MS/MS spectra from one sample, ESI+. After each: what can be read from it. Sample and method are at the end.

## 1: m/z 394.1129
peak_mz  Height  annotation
91.1067  6
220.0394  7
220.1336  7
273.0392  100  C14H9O6+ (C4H11NO3 lost)
327.0503  97  C17H11O7+ (CH9NO2 lost)
327.2510  6
342.8751  6
ID: Likely COCc1c(O)c(C(=O)O)c(C)c2c1OC(=O)c1c(C)cc(O)c(O)c1O2 or a close isomer (C18H16O9, [M+NH4]+). Likely class: Depsides and depsidones. (p = 0.89).
Structure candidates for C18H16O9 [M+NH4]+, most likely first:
COCc1c(O)c(C(=O)O)c(C)c2c1OC(=O)c1c(C)cc(O)c(O)c1O2, p=0.49
COC(=O)c1c(C)c2c(c(CO)c1O)OC(=O)c1c(C)cc(O)c(O)c1O2 (in silico), p=0.03
not listed, p=0.48

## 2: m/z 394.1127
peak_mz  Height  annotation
67.0498  4
77.0489  5
89.0558  5
161.0592  6  C10H9O2+
166.1406  5
179.8224  5
180.9945  5
217.0480  7
220.1467  6
245.0448  20  C13H9O5+ (C5H11NO4 lost)
273.0389  100  C14H9O6+ (C4H11NO3 lost)
ID: [M+NH4]+ of C18H16O9, probably COCc1c(O)c(C(=O)O)c(C)c2c1OC(=O)c1c(C)cc(O)c(O)c1O2. (p = 0.79).
Structure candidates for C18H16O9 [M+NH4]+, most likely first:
COCc1c(O)c(C(=O)O)c(C)c2c1OC(=O)c1c(C)cc(O)c(O)c1O2, p=0.79
not listed, p=0.21

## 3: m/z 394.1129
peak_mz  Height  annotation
212.1965  7
216.8739  12
216.8958  10
218.1445  6
232.2884  7
273.0391  100  C14H9O6+ (C4H11NO3 lost)
327.0505  96  C17H11O7+ (CH9NO2 lost)
333.7610  6
ID: Likely COCc1c(O)c(C(=O)O)c(C)c2c1OC(=O)c1c(C)cc(O)c(O)c1O2 or a close isomer (C18H16O9, [M+NH4]+). Likely class: Depsides and depsidones. (p = 0.88).
Structure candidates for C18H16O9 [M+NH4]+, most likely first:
COCc1c(O)c(C(=O)O)c(C)c2c1OC(=O)c1c(C)cc(O)c(O)c1O2, p=0.41
COC(=O)c1c(C)c2c(c(CO)c1O)OC(=O)c1c(C)cc(O)c(O)c1O2 (in silico), p=0.03
not listed, p=0.56
